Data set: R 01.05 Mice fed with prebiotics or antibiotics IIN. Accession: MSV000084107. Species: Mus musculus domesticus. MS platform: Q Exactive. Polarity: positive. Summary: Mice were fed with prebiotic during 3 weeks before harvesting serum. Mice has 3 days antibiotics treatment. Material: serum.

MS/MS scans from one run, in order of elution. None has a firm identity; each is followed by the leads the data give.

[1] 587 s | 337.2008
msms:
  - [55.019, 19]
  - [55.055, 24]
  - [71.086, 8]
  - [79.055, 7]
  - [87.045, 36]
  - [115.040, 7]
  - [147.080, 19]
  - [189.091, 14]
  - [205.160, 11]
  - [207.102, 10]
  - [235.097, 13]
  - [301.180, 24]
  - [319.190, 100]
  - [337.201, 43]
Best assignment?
Ion formula C19H29O5+; adduct and structure open.
Fragment ions: m/z 337.201 C19H29O5+ (precursor); m/z 235.097 C13H15O4+; m/z 207.102 C12H15O3+; m/z 205.160 C14H21O+; m/z 189.091 C12H13O2+; m/z 147.080 C10H11O+; m/z 115.040 C5H7O3+; m/z 87.045 C4H7O2+; m/z 79.055 C6H7+; m/z 71.086 C5H11+; m/z 55.055 C4H7+; m/z 55.019 C3H3O+

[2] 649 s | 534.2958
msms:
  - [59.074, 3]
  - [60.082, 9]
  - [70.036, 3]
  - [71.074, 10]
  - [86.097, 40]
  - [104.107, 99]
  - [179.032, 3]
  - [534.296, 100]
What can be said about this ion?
A weak lead: LPC 16:0, C24H50NO7P, [M+K]+. This scan alone may not settle the call.
Fragment ions: m/z 534.296 C24H50KNO7P+ (precursor); m/z 104.107 C5H14NO+; m/z 86.097 C5H12N+; m/z 60.082 C3H10N+

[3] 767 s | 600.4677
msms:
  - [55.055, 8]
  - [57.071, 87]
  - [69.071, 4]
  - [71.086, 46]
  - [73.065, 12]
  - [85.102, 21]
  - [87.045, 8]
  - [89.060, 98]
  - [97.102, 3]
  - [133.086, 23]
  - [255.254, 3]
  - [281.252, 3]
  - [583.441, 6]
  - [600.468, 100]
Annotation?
[M+NH4]+ of C30H62O10; probably Polidocanol, CCCCCCCCCCCCOCCOCCOCCOCCOCCOCCOCCOCCOCCO or a near isomer. Likely class: Organooxygen compounds.
Candidates for C30H62O10 [M+NH4]+, with the chance of each: Polidocanol, CCCCCCCCCCCCOCCOCCOCCOCCOCCOCCOCCOCCOCCO (0.88); not listed (0.12)
Fragment ions: m/z 600.468 C30H66NO10+ (precursor); m/z 133.086 C6H13O3+; m/z 89.060 C4H9O2+; m/z 87.045 C4H7O2+; m/z 85.102 C6H13+; m/z 73.065 C4H9O+; m/z 71.086 C5H11+; m/z 57.071 C4H9+; m/z 55.055 C4H7+

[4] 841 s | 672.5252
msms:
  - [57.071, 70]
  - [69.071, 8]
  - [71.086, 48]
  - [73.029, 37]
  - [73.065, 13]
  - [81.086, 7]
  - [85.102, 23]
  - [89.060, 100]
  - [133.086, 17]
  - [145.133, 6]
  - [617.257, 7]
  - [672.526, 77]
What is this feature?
C34H74NO11+; most likely C34H70O11 as [M+NH4]+. No structure assigned.
Candidates for C34H70O11 [M+NH4]+, with the chance of each: CCCCCCCCCCCCCCOCCOCCOCCOCCOCCOCCOCCOCCOCCOCCO (0.46); CCCCCCCCCCCCOCCOCCOCCOCCOCCOCCOCCOCCOCCOCCOCC (0.09); not listed (0.45)
Fragment ions: m/z 672.526 C34H74NO11+ (precursor); m/z 133.086 C6H13O3+; m/z 89.060 C4H9O2+; m/z 85.102 C6H13+; m/z 73.065 C4H9O+; m/z 73.029 C3H5O2+; m/z 71.086 C5H11+; m/z 69.071 C5H9+; m/z 57.071 C4H9+

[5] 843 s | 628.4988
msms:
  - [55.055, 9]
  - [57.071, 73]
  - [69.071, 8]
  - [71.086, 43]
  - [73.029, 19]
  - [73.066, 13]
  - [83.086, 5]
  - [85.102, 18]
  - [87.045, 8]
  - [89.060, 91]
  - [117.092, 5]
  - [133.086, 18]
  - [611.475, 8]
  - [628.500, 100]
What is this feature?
Tentatively CCCCCCCCCCCCCCOCCOCCOCCOCCOCCOCCOCCOCCOCCO or a related isomer (C32H66O10, [M+NH4]+). Likely class: Organooxygen compounds.
Candidates for C32H66O10 [M+NH4]+, with the chance of each: CCCCCCCCCCCCCCOCCOCCOCCOCCOCCOCCOCCOCCOCCO (0.53); CCCCCCCCCCCCOCCCCOCCOCCOCCOCCOCCOCCOCCOCCO (0.03); not listed (0.44)
Fragment ions: m/z 628.500 C32H70NO10+ (precursor); m/z 611.475 C32H67O10+ (loss of NH3); m/z 133.086 C6H13O3+; m/z 117.092 C6H13O2+; m/z 89.060 C4H9O2+; m/z 87.045 C4H7O2+; m/z 85.102 C6H13+; m/z 83.086 C6H11+; m/z 73.066 C4H9O+; m/z 73.029 C3H5O2+; m/z 71.086 C5H11+; m/z 69.071 C5H9+; m/z 57.071 C4H9+; m/z 55.055 C4H7+

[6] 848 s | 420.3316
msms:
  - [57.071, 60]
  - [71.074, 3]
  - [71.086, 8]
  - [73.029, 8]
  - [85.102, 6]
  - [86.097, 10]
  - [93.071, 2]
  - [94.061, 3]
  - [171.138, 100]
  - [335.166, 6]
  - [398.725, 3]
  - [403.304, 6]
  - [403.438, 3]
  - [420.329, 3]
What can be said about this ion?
[M+NH4]+ of C22H42O6; best candidate, uncertain: Triethylene glycol bis(2-ethylhexanoate), CCCCC(CC)C(=O)OCCOCCOCCOC(=O)C(CC)CCCC.
Candidates for C22H42O6 [M+NH4]+, with the chance of each: Triethylene glycol bis(2-ethylhexanoate), CCCCC(CC)C(=O)OCCOCCOCCOC(=O)C(CC)CCCC (0.64); not listed (0.36)
Fragment ions: m/z 171.138 C10H19O2+; m/z 85.102 C6H13+; m/z 73.029 C3H5O2+; m/z 71.086 C5H11+; m/z 57.071 C4H9+

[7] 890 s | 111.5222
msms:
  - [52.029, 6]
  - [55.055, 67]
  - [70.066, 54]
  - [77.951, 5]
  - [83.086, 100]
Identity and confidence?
No annotation.

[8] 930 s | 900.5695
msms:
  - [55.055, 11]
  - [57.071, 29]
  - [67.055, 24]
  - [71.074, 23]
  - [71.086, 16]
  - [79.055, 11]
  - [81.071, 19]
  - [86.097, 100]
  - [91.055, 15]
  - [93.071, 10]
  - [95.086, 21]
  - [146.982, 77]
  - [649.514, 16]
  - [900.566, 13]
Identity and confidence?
By mass alone: 95.086 C7H11+, 93.071 C7H9+, 91.055 C7H7+, 86.097 C5H12N+, 81.071 C6H9+, 79.055 C6H7+, 71.086 C5H11+, 67.055 C5H7+.
